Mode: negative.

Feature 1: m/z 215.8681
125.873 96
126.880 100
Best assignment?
Likely inorganic or metal-containing ion. RT = 688 s Collision energy 30.

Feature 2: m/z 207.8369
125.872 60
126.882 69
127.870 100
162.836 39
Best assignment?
Likely inorganic or metal-containing ion. RT = 688 s Collision energy 30.

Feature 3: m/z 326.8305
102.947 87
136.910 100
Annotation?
Likely inorganic or metal-containing ion. This scan alone may not settle the call. RT = 690 s Collision energy 30.

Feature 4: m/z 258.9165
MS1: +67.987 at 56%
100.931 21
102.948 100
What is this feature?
Likely inorganic or metal-containing ion. This scan alone may not settle the call. RT = 691 s Collision energy 30.

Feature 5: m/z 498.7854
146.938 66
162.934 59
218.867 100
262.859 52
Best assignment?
Likely inorganic or metal-containing ion. RT = 692 s Collision energy 30.

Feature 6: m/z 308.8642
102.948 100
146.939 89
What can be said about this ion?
Likely inorganic or metal-containing ion. This scan alone may not settle the call. RT = 692 s Collision energy 30.

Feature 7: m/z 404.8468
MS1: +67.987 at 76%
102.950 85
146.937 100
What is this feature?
Likely inorganic or metal-containing ion. This scan alone may not settle the call. RT = 694 s Collision energy 30.

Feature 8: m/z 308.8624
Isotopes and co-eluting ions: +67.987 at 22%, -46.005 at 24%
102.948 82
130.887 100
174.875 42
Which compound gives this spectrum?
Likely inorganic or metal-containing ion. RT = 695 s Collision energy 30.

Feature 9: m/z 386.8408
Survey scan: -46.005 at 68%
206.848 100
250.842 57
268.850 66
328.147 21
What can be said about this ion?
Likely inorganic or metal-containing ion. RT = 697 s Collision energy 30.

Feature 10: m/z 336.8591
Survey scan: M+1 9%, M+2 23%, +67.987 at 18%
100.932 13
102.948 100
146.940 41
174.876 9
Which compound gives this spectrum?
Likely inorganic or metal-containing ion. This scan alone may not settle the call. RT = 697 s Collision energy 30.

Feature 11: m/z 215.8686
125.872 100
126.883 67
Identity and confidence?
Likely inorganic or metal-containing ion. RT = 698 s Collision energy 30.

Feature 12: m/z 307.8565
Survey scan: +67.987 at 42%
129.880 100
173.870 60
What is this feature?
Likely inorganic or metal-containing ion. This scan alone may not settle the call. RT = 699 s Collision energy 30.

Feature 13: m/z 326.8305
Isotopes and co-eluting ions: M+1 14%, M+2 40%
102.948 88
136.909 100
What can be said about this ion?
Likely inorganic or metal-containing ion. This scan alone may not settle the call. RT = 701 s Collision energy 30.

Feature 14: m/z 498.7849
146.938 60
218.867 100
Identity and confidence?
Likely inorganic or metal-containing ion. This scan alone may not settle the call. RT = 702 s Collision energy 30.

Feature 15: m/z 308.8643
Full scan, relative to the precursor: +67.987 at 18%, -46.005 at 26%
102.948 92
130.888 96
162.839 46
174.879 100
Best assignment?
Likely inorganic or metal-containing ion. RT = 703 s Collision energy 30.

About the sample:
Source: Ipomoea batatas
Mass spectrometer: Shimadzu LCMS-9030
Study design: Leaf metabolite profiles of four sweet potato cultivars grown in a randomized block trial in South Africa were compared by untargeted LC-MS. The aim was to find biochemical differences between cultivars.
Preparation in this study: Leaves ground in liquid nitrogen, extracted with 80% ice-cold methanol, sonicated, centrifuged, filtered (0.22 µm). Reversed-phase C18 UHPLC, Shimadzu LCMS-9030 qTOF, negative mode.
Material: leaves
Strain: Atacama
Method: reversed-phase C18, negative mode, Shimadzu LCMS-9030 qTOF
Extract: 80% methanol
Data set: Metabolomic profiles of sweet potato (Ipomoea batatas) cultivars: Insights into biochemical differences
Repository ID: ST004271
